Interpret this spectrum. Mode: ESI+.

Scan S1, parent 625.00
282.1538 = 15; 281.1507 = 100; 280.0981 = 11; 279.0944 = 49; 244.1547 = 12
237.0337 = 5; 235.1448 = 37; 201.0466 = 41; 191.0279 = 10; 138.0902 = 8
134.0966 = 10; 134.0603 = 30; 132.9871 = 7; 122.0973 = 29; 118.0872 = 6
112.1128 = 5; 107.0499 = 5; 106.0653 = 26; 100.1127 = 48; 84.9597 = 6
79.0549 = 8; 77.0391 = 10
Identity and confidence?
Likely inorganic or metal-containing ion. This scan alone may not settle the call. Observed at 1.6 min.

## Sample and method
Source given for the study: cover crops
Sample: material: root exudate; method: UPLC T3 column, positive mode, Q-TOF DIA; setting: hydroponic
Data set: CoverCrop RootExudates LCMS/MS DIA
Keywords: cover crops, root exudates
